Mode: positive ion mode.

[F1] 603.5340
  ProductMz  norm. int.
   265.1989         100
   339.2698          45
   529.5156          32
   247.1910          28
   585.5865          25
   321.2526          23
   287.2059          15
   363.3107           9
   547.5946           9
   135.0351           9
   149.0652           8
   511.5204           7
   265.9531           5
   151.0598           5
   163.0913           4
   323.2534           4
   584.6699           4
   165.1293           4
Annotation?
Tentative composition C39H71O4+. Retention time: 60.4 min.

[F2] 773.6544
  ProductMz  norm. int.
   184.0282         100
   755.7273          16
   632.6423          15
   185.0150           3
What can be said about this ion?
Tentatively the lipid PE-Cer 42:1;O2 (C44H89N2O6P, [M+H]+). This scan alone may not settle the call. (p = 0.66). Retention time: 60.5 min.
Peak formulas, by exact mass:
  184.0282: C8H9O3P+•

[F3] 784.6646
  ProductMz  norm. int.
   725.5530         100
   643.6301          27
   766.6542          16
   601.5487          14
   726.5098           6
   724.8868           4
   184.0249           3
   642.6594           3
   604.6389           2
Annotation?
Tentative composition C46H90NO8+. Some main peaks are unassigned, so the spectrum may be mixed. Retention time: 60.2 min.

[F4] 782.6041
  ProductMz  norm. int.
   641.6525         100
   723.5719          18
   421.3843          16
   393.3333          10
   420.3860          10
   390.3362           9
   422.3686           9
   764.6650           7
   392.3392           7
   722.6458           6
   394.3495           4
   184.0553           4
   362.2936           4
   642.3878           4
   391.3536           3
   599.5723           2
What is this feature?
Tentative composition C45H85NO7P+. Retention time: 60.6 min.

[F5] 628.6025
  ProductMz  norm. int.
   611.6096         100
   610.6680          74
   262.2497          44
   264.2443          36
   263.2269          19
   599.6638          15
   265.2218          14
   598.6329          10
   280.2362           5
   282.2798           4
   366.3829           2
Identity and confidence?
Ion formula C42H78NO2+; adduct and structure open. This scan alone may not settle the call. Some main peaks are unassigned, so the spectrum may be mixed. Retention time: 61.0 min.

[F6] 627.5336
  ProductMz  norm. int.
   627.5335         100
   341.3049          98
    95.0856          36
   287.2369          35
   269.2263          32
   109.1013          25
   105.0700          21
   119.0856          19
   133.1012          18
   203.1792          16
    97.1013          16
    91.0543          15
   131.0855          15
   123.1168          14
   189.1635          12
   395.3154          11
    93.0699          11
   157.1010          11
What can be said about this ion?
Ion C41H71O4+, likely [M+H-H2O]+ of C41H72O5; structure open. (p = 0.84). Retention time: 60.5 min.
Peak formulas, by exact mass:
  627.5335: precursor
  395.3154: C24H43O4+
  341.3049: C21H41O3+
  287.2369: C20H31O+
  269.2263: C20H29+
  203.1792: C15H23+
  189.1635: C14H21+
  157.1010: C12H13+
  133.1012: C10H13+
  131.0855: C10H11+
  123.1168: C9H15+
  119.0856: C9H11+
  109.1013: C8H13+
  105.0700: C8H9+
  97.1013: C7H13+
  95.0856: C7H11+
  93.0699: C7H9+
  91.0543: C7H7+

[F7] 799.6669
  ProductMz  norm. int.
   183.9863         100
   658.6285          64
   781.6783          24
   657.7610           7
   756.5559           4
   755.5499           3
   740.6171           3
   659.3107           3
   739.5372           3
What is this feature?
Tentative composition C46H92N2O6P+. This scan alone may not settle the call. Retention time: 60.2 min.

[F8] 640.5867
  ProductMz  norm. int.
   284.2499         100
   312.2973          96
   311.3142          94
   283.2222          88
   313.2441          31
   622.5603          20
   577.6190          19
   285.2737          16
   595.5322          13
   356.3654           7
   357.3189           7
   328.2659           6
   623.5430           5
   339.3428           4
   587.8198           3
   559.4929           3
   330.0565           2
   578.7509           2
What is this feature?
Tentative composition C39H78NO5+. Retention time: 60.0 min.

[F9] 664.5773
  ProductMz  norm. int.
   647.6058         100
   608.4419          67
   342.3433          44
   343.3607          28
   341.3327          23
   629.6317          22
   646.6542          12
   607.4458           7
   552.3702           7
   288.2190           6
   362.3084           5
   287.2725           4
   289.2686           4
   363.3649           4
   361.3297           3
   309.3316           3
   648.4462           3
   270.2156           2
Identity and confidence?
Tentative composition C41H76NO5+. The selected precursor is its M+2 isotope peak. Retention time: 60.5 min.

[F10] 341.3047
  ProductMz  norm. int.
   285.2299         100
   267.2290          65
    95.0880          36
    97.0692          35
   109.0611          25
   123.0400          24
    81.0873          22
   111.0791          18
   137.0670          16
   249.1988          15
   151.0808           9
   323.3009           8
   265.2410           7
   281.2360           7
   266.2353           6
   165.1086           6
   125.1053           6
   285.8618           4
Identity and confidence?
Tentative composition C21H41O3+. This scan alone may not settle the call. Some main peaks are unassigned, so the spectrum may be mixed. Retention time: 60.6 min.

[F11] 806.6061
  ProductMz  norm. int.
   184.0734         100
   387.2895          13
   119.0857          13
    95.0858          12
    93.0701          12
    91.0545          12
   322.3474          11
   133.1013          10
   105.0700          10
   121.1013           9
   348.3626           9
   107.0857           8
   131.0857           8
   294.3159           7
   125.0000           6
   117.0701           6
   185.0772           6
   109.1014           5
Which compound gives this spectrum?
Tentative composition C47H85NO7P+. (p = 0.69). Retention time: 60.7 min.
Peak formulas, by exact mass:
  387.2895: C25H39O3+
  348.3626: C24H46N+
  322.3474: C22H44N+
  294.3159: C20H40N+
  184.0734: C5H15NO4P+
  133.1013: C10H13+
  131.0857: C10H11+
  125.0000: C2H6O4P+
  121.1013: C9H13+
  119.0857: C9H11+
  117.0701: C9H9+
  109.1014: C8H13+
  107.0857: C8H11+
  105.0700: C8H9+
  95.0858: C7H11+
  93.0701: C7H9+
  91.0545: C7H7+

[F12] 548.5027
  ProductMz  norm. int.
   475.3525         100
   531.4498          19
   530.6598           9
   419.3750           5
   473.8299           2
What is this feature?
Ion formula C35H66NO3+; adduct and structure open. This scan alone may not settle the call. Some main peaks are unassigned, so the spectrum may be mixed. Retention time: 60.9 min.

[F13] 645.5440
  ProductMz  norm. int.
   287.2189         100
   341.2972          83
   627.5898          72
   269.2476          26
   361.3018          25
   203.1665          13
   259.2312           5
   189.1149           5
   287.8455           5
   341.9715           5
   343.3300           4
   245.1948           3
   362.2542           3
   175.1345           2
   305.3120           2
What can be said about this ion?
Ion formula C41H73O5+; adduct and structure open. This scan alone may not settle the call. Retention time: 60.5 min.

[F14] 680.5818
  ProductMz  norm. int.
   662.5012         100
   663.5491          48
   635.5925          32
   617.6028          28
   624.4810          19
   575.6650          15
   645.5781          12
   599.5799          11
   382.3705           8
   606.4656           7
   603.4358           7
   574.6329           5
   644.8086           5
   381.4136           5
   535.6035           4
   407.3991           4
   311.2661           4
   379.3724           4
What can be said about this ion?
Reads as inorganic or metal-containing ion. (p = 0.65). Retention time: 60.2 min.

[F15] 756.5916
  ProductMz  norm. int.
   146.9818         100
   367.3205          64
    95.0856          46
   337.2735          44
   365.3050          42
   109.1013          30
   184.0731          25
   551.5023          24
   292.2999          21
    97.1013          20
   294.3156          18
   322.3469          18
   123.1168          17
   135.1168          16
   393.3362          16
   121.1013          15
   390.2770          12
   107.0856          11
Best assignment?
Tentative composition C43H83NO7P+. (p = 0.69). Retention time: 61.1 min.
Peak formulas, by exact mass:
  551.5023: C35H67O4+
  393.3362: C25H45O3+
  390.2770: C20H41NO4P+
  367.3205: C23H43O3+
  365.3050: C23H41O3+
  337.2735: C21H37O3+
  322.3469: C22H44N+
  294.3156: C20H40N+
  292.2999: C20H38N+
  184.0731: C5H15NO4P+
  135.1168: C10H15+
  123.1168: C9H15+
  121.1013: C9H13+
  109.1013: C8H13+
  107.0856: C8H11+
  97.1013: C7H13+
  95.0856: C7H11+

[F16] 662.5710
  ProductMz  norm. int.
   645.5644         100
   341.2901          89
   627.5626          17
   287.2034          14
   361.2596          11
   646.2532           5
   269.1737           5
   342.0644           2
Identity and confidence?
Ion formula C41H76NO5+; adduct and structure open. This scan alone may not settle the call. Retention time: 60.6 min.

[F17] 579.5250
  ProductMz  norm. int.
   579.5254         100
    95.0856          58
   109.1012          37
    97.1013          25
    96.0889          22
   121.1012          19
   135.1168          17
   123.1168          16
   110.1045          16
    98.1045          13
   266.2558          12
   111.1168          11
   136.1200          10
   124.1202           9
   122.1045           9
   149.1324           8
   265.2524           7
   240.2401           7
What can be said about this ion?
Fragments with one fitting formula: 149.1324 C11H17+, 135.1168 C10H15+, 123.1168 C9H15+, 121.1012 C9H13+, 111.1168 C8H15+, 109.1012 C8H13+, 97.1013 C7H13+, 95.0856 C7H11+. Retention time: 60.2 min.

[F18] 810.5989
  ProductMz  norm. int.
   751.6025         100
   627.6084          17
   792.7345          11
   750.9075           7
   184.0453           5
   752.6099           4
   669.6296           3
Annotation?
Tentative composition C46H85NO8P+. Class: Glycerophospholipids. (p = 0.79). Retention time: 60.4 min.
Peak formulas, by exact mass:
  751.6025: C45H84O6P+ (loss of CHNO2)
  627.6084: C43H79O2+

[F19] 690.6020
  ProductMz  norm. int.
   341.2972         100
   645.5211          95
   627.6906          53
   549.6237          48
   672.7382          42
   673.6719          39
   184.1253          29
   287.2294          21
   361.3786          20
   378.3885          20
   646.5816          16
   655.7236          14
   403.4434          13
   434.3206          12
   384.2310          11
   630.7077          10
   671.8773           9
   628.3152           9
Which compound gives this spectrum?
Tentative composition C43H80NO5+. Some main peaks are unassigned, so the spectrum may be mixed. Retention time: 60.5 min.

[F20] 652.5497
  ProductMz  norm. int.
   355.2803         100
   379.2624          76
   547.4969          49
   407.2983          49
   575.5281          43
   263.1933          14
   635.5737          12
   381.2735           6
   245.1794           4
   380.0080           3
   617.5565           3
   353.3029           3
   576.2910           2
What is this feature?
Ion formula C39H74NO6+; adduct and structure open. This scan alone may not settle the call. Some main peaks are unassigned, so the spectrum may be mixed. Retention time: 60.1 min.

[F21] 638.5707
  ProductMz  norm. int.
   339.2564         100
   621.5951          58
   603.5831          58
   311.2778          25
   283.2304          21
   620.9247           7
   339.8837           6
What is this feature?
Tentative composition C39H76NO5+. Some main peaks are unassigned, so the spectrum may be mixed. Retention time: 60.3 min.

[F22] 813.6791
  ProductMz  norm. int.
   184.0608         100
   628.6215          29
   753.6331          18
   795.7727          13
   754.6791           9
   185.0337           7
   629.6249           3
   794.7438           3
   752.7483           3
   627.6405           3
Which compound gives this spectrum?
Tentative composition C47H94N2O6P+. Retention time: 60.6 min.

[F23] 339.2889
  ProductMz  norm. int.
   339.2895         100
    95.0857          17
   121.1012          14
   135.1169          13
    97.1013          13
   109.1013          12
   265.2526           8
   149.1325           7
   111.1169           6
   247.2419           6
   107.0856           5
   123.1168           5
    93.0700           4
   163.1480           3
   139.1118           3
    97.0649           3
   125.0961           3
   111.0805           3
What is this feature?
Ion C21H39O3+, likely [M+H-H2O]+ of C21H40O4; structure open. (p = 0.84). Retention time: 60.0 min.
Peak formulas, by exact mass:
  339.2895: precursor
  265.2526: C18H33O+ (loss of C3H6O2)
  247.2419: C18H31+ (loss of C3H8O3)
  163.1480: C12H19+
  149.1325: C11H17+
  139.1118: C9H15O+
  135.1169: C10H15+
  125.0961: C8H13O+
  123.1168: C9H15+
  121.1012: C9H13+
  111.1169: C8H15+
  111.0805: C7H11O+
  109.1013: C8H13+
  107.0856: C8H11+
  97.1013: C7H13+
  97.0649: C6H9O+
  95.0857: C7H11+
  93.0700: C7H9+

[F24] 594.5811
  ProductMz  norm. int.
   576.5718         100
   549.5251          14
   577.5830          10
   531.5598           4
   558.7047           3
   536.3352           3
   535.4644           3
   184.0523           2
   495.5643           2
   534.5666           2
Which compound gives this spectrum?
Tentatively the lipid Cer 38:1;O2 (C38H75NO3, [M+H]+). (p = 0.59). Retention time: 60.6 min.
Peak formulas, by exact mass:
  576.5718: C38H74NO2+ (loss of H2O)
  549.5251: C36H69O3+ (loss of C2H7N)

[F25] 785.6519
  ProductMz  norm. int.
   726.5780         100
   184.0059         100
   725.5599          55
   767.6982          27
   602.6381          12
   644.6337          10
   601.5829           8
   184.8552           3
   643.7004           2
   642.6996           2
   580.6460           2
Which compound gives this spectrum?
Ion formula C45H90N2O6P+; adduct and structure open. This scan alone may not settle the call. Retention time: 60.1 min.

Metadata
Species: Mus musculus
MS platform: LTQ Orbitrap Velos Pro
Study design: Lipidomics of mouse lung after infection with wild-type or mutant H7N9 influenza virus, compared with mock inoculation. Lungs were collected at 1, 2, 4 and 7 days after infection with about 5 biological replicates per group.
Method: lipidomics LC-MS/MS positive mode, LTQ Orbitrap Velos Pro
Time: 1 days
Material: lung
Treatment: mock inoculation (PBS)
Data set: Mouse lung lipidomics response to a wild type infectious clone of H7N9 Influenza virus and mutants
